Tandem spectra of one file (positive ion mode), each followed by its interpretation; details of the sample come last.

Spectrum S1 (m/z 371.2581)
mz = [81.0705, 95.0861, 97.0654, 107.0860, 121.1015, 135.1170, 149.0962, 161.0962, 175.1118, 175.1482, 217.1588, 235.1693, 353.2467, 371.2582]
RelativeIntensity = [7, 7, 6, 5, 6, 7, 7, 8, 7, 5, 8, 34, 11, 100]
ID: [M+H]+ of C24H34O3, probably 3-oxochola-4,6-dien-24-oate, CC(CCC(=O)O)C1CCC2C3C=CC4=CC(=O)CCC4(C)C3CCC12C. Likely class: Steroids and steroid derivatives. tR 9.2 min.
Ranked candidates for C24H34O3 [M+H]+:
  3-oxochola-4,6-dien-24-oate, CC(CCC(=O)O)C1CCC2C3C=CC4=CC(=O)CCC4(C)C3CCC12C 0.86
  C=CCC1CC2=CC(=O)CCC2(C)C2CCC3(C)C(CC(=O)O)CCC3C12 0.03
  something else 0.11
Fragment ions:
  371.2582 C24H35O3+ (precursor)
  353.2467 C24H33O2+ (H2O lost)
  235.1693 C15H23O2+
  217.1588 C15H21O+
  175.1482 C13H19+
  175.1118 C12H15O+
  161.0962 C11H13O+
  149.0962 C10H13O+
  135.1170 C10H15+
  121.1015 C9H13+
  107.0860 C8H11+
  97.0654 C6H9O+
  95.0861 C7H11+
  81.0705 C6H9+

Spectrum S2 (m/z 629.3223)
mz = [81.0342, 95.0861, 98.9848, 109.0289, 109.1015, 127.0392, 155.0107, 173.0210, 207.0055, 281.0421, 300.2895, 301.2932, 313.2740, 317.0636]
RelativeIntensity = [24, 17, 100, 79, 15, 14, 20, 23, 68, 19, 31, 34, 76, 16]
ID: Fragments with one fitting formula: 127.0392 C6H7O3+, 109.1015 C8H13+, 109.0289 C6H5O2+, 95.0861 C7H11+, 81.0342 C5H5O+. Tentative formulas, best first: C27H54N2O10PS+, score 0.13. tR 9.2 min.

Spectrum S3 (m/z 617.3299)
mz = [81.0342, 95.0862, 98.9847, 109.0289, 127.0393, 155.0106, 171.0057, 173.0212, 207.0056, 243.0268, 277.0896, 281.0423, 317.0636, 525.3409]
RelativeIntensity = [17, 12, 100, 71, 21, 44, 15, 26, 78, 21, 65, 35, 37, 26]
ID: Ion C27H54O13P+, likely [M+H]+ of C27H53O13P; structure open. tR 9.2 min.
Fragment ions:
  317.0636 C9H18O10P+
  281.0423 C9H14O8P+
  243.0268 C6H12O8P+
  207.0056 C6H8O6P+
  173.0212 C3H10O6P+
  171.0057 C3H8O6P+
  155.0106 C3H8O5P+
  127.0393 C6H7O3+
  109.0289 C6H5O2+
  98.9847 H4O4P+
  95.0862 C7H11+
  81.0342 C5H5O+

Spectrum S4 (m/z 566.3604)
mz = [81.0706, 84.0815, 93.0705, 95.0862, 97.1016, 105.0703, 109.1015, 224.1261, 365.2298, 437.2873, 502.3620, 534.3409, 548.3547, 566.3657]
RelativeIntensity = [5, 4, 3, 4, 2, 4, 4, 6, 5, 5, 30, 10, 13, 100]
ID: Fragments with one fitting formula: 109.1015 C8H13+, 105.0703 C8H9+, 97.1016 C7H13+, 95.0862 C7H11+, 93.0705 C7H9+, 84.0815 C5H10N+, 81.0706 C6H9+. tR 9.2 min.

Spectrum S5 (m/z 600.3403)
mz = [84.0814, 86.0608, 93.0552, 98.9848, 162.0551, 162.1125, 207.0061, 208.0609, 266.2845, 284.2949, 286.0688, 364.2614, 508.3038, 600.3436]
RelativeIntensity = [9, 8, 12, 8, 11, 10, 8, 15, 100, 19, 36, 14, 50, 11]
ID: Fragments with one fitting formula: 93.0552 C3H9O3+, 86.0608 C4H8NO+, 84.0814 C5H10N+. tR 9.2 min.

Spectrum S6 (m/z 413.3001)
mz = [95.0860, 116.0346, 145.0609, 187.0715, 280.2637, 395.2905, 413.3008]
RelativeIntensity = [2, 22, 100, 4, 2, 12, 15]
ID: Mass differences fit H2O to 395.2905. Tentative formulas, best first: C22H41N2O5+, score 0.90. If right, neutral C22H40N2O5, [M+H]+. If C22H41N2O5+: fragment formulas: 395.2905 C22H39N2O4+, 145.0609 C5H9N2O3+, 116.0346 C4H6NO3+. tR 9.3 min.

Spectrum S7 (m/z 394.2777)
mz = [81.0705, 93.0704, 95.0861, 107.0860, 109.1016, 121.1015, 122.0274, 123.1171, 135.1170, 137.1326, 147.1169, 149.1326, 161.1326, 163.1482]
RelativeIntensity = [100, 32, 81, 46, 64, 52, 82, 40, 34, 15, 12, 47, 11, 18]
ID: Tentatively S-geranylgeranyl-cysteine, CC(C)=CCCC(C)=CCCC(C)=CCCC(C)=CCSCC(N)C(=O)O (C23H39NO2S, [M+H]+). Likely class: Prenol lipids. tR 9.3 min.
Ranked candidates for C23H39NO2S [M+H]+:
  S-geranylgeranyl-cysteine, CC(C)=CCCC(C)=CCCC(C)=CCCC(C)=CCSCC(N)C(=O)O 0.59
  CC(C)=CCCC(C)=CCC(C=C(C)CCC=C(C)C)SCC(N)C(=O)O 0.06
  CC(C)=CCCC(C)=CCCC(C)=CCCC(C)=CCNC(CS)C(=O)O 0.05
  CC(C)=CCCC(C)=CCCC(C)=CCCC(C)=CCOC(=O)C(N)CS 0.03
  something else 0.27
Fragment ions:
  163.1482 C12H19+
  161.1326 C12H17+
  149.1326 C11H17+
  147.1169 C11H15+
  137.1326 C10H17+
  135.1170 C10H15+
  123.1171 C9H15+
  122.0274 C3H8NO2S+
  121.1015 C9H13+
  109.1016 C8H13+
  107.0860 C8H11+
  95.0861 C7H11+
  93.0704 C7H9+
  81.0705 C6H9+

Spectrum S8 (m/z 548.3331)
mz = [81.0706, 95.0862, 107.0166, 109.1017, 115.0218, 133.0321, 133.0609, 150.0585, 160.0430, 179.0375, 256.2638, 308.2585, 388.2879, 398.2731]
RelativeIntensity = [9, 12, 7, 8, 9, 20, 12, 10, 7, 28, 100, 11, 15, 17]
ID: Fragments with one fitting formula: 109.1017 C8H13+, 95.0862 C7H11+, 81.0706 C6H9+. tR 9.3 min.

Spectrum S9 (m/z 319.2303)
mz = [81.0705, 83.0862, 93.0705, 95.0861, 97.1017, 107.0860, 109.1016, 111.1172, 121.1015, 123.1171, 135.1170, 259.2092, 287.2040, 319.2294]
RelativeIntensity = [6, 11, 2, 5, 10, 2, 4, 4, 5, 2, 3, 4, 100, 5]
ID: Mass differences fit CH4O to 287.2040. Tentative formulas, best first: C17H35O3S+, score 0.89. If right, neutral C17H34O3S, [M+H]+. If C17H35O3S+: assigned ions: 287.2040 C16H31O2S+, 121.1015 C9H13+, 109.1016 C8H13+, 97.1017 C7H13+, 95.0861 C7H11+, 83.0862 C6H11+, 81.0705 C6H9+. tR 9.3 min.

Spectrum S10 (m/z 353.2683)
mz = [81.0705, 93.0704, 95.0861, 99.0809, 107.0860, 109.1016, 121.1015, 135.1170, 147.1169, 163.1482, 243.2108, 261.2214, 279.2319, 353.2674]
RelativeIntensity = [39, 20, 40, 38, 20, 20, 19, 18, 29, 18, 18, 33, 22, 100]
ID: Ion C21H37O4+, likely [M+H-H2O]+ of C21H38O5; structure open. tR 9.3 min.
Fragment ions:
  353.2674 C21H37O4+ (precursor)
  279.2319 C18H31O2+ (C3H6O2 lost)
  261.2214 C18H29O+ (C3H8O3 lost)
  243.2108 C18H27+
  163.1482 C12H19+
  147.1169 C11H15+
  135.1170 C10H15+
  121.1015 C9H13+
  109.1016 C8H13+
  107.0860 C8H11+
  99.0809 C6H11O+
  95.0861 C7H11+
  93.0704 C7H9+
  81.0705 C6H9+

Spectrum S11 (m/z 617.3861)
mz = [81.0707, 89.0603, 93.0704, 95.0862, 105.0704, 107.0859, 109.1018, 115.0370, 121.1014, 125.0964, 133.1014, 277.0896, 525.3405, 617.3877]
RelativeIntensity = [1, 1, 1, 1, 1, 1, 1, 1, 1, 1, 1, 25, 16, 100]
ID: Tentative composition C30H58NaO11+. tR 9.3 min.
Fragment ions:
  617.3877 C30H58NaO11+ (precursor)
  525.3405 C27H50NaO8+ (C3H8O3 lost)
  277.0896 C9H18NaO8+
  115.0370 C3H8NaO3+
  95.0862 C7H11+
  81.0707 C6H9+

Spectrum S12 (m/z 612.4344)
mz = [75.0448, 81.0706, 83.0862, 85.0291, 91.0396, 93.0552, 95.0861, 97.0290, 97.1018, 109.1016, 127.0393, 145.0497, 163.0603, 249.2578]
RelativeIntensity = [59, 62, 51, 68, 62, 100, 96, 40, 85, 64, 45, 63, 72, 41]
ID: Ion C30H62NO11+, likely [M+NH4]+ of C30H58O11; structure open. tR 9.3 min.
Fragment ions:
  249.2578 C18H33+
  163.0603 C6H11O5+
  145.0497 C6H9O4+
  127.0393 C6H7O3+
  109.1016 C8H13+
  97.1018 C7H13+
  97.0290 C5H5O2+
  95.0861 C7H11+
  93.0552 C3H9O3+
  91.0396 C3H7O3+
  85.0291 C4H5O2+
  83.0862 C6H11+
  81.0706 C6H9+
  75.0448 C3H7O2+

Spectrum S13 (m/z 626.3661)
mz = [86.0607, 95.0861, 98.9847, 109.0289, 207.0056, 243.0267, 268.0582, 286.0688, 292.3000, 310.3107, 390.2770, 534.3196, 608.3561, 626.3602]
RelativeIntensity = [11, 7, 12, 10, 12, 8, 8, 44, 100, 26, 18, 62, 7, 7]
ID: Tentative composition C29H57NO11P+. tR 9.3 min.
Fragment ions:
  608.3561 C29H55NO10P+ (H2O lost)
  534.3196 C26H49NO8P+ (C3H8O3 lost)
  390.2770 C20H41NO4P+
  310.3107 C20H40NO+
  292.3000 C20H38N+
  286.0688 C8H17NO8P+
  268.0582 C8H15NO7P+
  243.0267 C6H12O8P+
  207.0056 C6H8O6P+
  109.0289 C6H5O2+
  98.9847 H4O4P+
  95.0861 C7H11+
  86.0607 C4H8NO+

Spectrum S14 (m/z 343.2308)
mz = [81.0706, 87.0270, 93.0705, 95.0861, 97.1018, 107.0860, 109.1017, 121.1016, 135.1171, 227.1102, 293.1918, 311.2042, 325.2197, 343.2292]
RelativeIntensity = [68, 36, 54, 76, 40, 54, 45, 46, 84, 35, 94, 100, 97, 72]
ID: Tentative composition C19H35O3S+. tR 9.4 min.
Fragment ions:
  343.2292 C19H35O3S+ (precursor)
  325.2197 C19H33O2S+ (H2O lost)
  311.2042 C18H31O2S+ (CH4O lost)
  227.1102 C12H19O2S+
  135.1171 C10H15+
  121.1016 C9H13+
  109.1017 C8H13+
  107.0860 C8H11+
  97.1018 C7H13+
  95.0861 C7H11+
  93.0705 C7H9+
  87.0270 C4H7S+
  81.0706 C6H9+

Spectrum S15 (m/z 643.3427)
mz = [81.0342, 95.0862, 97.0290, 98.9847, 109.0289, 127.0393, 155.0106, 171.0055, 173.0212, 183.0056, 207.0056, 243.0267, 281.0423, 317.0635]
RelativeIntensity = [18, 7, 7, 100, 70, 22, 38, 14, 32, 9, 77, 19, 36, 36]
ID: Fragments with one fitting formula: 127.0393 C6H7O3+, 109.0289 C6H5O2+, 97.0290 C5H5O2+, 95.0862 C7H11+, 81.0342 C5H5O+. tR 9.4 min.

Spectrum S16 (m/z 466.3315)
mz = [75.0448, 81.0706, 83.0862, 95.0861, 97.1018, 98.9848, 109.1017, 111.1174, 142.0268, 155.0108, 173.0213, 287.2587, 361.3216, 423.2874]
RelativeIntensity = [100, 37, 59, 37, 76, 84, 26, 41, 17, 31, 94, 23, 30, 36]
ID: Ion C23H49NO6P+, likely [M+H]+ of C23H48NO6P; structure open. Likely class: Glycerophospholipids. tR 9.4 min.
Fragment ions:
  423.2874 C21H44O6P+ (C2H5N lost)
  287.2587 C17H35O3+
  173.0213 C3H10O6P+
  155.0108 C3H8O5P+
  142.0268 C2H9NO4P+
  111.1174 C8H15+
  109.1017 C8H13+
  98.9848 H4O4P+
  97.1018 C7H13+
  95.0861 C7H11+
  83.0862 C6H11+
  81.0706 C6H9+
  75.0448 C3H7O2+

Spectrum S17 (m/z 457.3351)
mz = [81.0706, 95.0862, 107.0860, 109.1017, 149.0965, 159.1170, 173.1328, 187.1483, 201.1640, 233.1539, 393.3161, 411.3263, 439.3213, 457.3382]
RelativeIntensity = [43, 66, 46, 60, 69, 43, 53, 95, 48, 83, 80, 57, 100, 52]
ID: Fragments with one fitting formula: 173.1328 C13H17+, 159.1170 C12H15+, 149.0965 C10H13O+, 109.1017 C8H13+, 107.0860 C8H11+, 95.0862 C7H11+, 81.0706 C6H9+. tR 9.4 min.

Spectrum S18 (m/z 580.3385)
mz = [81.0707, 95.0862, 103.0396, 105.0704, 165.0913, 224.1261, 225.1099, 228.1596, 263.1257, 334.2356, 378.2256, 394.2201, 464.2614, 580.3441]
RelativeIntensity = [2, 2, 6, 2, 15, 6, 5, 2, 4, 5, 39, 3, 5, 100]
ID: Fragments with one fitting formula: 105.0704 C8H9+, 103.0396 C4H7O3+, 95.0862 C7H11+, 81.0707 C6H9+. tR 9.4 min.

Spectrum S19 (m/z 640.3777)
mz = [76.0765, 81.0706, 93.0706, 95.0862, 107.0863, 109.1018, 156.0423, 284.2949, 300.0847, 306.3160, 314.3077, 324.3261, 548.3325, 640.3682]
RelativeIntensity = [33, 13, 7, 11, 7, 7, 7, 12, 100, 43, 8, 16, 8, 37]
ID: Fragments with one fitting formula: 109.1018 C8H13+, 107.0863 C8H11+, 95.0862 C7H11+, 93.0706 C7H9+, 81.0706 C6H9+, 76.0765 C3H10NO+. tR 9.4 min.

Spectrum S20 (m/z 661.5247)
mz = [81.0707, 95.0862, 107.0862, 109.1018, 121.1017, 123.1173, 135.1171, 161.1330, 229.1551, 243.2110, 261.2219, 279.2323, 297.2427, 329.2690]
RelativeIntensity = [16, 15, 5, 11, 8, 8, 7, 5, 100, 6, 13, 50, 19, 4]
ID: Fragments with one fitting formula: 135.1171 C10H15+, 123.1173 C9H15+, 121.1017 C9H13+, 109.1018 C8H13+, 107.0862 C8H11+, 95.0862 C7H11+, 81.0707 C6H9+. tR 9.4 min.

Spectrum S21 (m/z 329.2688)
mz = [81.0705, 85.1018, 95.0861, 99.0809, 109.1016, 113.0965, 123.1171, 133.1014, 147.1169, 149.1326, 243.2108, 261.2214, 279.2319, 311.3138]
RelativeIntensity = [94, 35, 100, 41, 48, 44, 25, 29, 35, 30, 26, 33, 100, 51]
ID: Tentatively the lipid FA 18:1;O2 methyl ester (C19H36O4, [M+H]+). tR 9.4 min.
Fragment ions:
  279.2319 C18H31O2+ (CH6O2 lost)
  261.2214 C18H29O+ (CH8O3 lost)
  243.2108 C18H27+ (CH10O4 lost)
  149.1326 C11H17+
  147.1169 C11H15+
  133.1014 C10H13+
  123.1171 C9H15+
  113.0965 C7H13O+
  109.1016 C8H13+
  99.0809 C6H11O+
  95.0861 C7H11+
  85.1018 C6H13+
  81.0705 C6H9+

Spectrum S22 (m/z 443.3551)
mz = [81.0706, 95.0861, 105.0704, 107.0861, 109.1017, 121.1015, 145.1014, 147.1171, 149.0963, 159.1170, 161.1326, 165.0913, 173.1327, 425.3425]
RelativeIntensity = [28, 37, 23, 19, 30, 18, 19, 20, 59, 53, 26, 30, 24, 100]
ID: Fragments with one fitting formula: 173.1327 C13H17+, 161.1326 C12H17+, 159.1170 C12H15+, 149.0963 C10H13O+, 147.1171 C11H15+, 145.1014 C11H13+, 121.1015 C9H13+, 109.1017 C8H13+, 107.0861 C8H11+, 105.0704 C8H9+, 95.0861 C7H11+, 81.0706 C6H9+. tR 9.4 min.

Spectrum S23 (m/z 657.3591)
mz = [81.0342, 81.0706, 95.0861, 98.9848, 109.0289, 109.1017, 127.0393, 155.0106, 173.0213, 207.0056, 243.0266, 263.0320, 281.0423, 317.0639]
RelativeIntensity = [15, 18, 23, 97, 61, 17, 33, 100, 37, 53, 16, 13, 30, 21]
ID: Fragments with one fitting formula: 127.0393 C6H7O3+, 109.1017 C8H13+, 109.0289 C6H5O2+, 95.0861 C7H11+, 81.0706 C6H9+, 81.0342 C5H5O+. Tentative formulas, best first: C35H54NaO10+, score 0.13. tR 9.5 min.

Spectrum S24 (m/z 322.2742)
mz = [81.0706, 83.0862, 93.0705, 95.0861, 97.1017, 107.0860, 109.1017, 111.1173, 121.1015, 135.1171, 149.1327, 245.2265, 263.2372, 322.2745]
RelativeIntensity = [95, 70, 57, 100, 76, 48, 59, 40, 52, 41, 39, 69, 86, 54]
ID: Tentatively the lipid NAE 18:3 (C20H35NO2, [M+H]+). tR 9.5 min.
Fragment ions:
  322.2745 C20H36NO2+ (precursor)
  263.2372 C18H31O+ (C2H5NO lost)
  245.2265 C18H29+ (C2H7NO2 lost)
  149.1327 C11H17+
  135.1171 C10H15+
  121.1015 C9H13+
  111.1173 C8H15+
  109.1017 C8H13+
  107.0860 C8H11+
  97.1017 C7H13+
  95.0861 C7H11+
  93.0705 C7H9+
  83.0862 C6H11+
  81.0706 C6H9+

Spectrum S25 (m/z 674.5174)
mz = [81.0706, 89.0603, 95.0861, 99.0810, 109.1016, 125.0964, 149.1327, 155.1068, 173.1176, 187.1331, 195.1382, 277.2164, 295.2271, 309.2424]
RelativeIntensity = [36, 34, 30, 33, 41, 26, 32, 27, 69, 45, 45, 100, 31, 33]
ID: Fragments with one fitting formula: 173.1176 C9H17O3+, 155.1068 C9H15O2+, 149.1327 C11H17+, 125.0964 C8H13O+, 109.1016 C8H13+, 99.0810 C6H11O+, 95.0861 C7H11+, 89.0603 C4H9O2+, 81.0706 C6H9+. Commonly read as 89.0603 (polyethylene glycol unit), though other structures fit. Tentative formulas, best first: C37H72NO9+, score 0.15. tR 9.5 min.

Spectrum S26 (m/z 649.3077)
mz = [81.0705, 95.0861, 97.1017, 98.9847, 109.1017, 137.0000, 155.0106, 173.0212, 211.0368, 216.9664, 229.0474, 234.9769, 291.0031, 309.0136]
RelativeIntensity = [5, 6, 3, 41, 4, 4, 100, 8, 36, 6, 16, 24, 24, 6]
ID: Tentative composition C27H55O13P2+. Likely class: Glycerophospholipids. tR 9.5 min.
Fragment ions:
  309.0136 C6H15O10P2+
  291.0031 C6H13O9P2+
  234.9769 C3H9O8P2+
  229.0474 C6H14O7P+
  216.9664 C3H7O7P2+
  211.0368 C6H12O6P+
  173.0212 C3H10O6P+
  155.0106 C3H8O5P+
  137.0000 C3H6O4P+
  98.9847 H4O4P+
  95.0861 C7H11+
  81.0705 C6H9+

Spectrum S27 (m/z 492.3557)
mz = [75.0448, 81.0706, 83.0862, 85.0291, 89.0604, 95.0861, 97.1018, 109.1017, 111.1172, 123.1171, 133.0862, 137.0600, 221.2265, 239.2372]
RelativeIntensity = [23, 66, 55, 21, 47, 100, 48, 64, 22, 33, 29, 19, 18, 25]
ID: Fragments with one fitting formula: 133.0862 C6H13O3+, 123.1171 C9H15+, 111.1172 C8H15+, 109.1017 C8H13+, 97.1018 C7H13+, 95.0861 C7H11+, 89.0604 C4H9O2+, 85.0291 C4H5O2+, 83.0862 C6H11+, 81.0706 C6H9+, 75.0448 C3H7O2+. Commonly read as 133.0862 (polyethylene glycol unit), 89.0604 (polyethylene glycol unit), though other structures fit. tR 9.5 min.

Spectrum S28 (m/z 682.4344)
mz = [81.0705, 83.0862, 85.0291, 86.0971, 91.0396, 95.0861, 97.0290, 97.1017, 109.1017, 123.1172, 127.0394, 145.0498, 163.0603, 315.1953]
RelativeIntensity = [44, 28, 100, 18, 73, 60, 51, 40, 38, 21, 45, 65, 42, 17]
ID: Ion C33H64NO13+, likely [M+NH4]+ of C33H60O13; structure open. tR 9.5 min.
Fragment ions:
  315.1953 C20H27O3+
  163.0603 C6H11O5+
  145.0498 C6H9O4+
  127.0394 C6H7O3+
  123.1172 C9H15+
  109.1017 C8H13+
  97.1017 C7H13+
  97.0290 C5H5O2+
  95.0861 C7H11+
  91.0396 C3H7O3+
  85.0291 C4H5O2+
  83.0862 C6H11+
  81.0705 C6H9+

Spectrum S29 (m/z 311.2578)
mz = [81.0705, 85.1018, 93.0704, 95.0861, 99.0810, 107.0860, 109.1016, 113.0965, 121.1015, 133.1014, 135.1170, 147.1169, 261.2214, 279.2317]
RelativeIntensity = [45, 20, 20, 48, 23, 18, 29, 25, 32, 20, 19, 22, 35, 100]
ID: Tentatively the lipid FA 18:2;O methyl ester (C19H34O3, [M+H]+). tR 9.5 min.
Fragment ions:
  279.2317 C18H31O2+ (CH4O lost)
  261.2214 C18H29O+ (CH6O2 lost)
  147.1169 C11H15+
  135.1170 C10H15+
  133.1014 C10H13+
  121.1015 C9H13+
  113.0965 C7H13O+
  109.1016 C8H13+
  107.0860 C8H11+
  99.0810 C6H11O+
  95.0861 C7H11+
  93.0704 C7H9+
  85.1018 C6H13+
  81.0705 C6H9+

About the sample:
Species: Mus musculus
Acquired on: Q Exactive
Study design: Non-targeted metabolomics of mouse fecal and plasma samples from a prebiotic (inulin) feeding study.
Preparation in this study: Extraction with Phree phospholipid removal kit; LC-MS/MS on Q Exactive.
Extract: Phree phospholipid removal kit
Material: feces
Treatment: inulin prebiotic
Dataset: Plasma and Fecal Samples
Tags: metabolomics, plasma
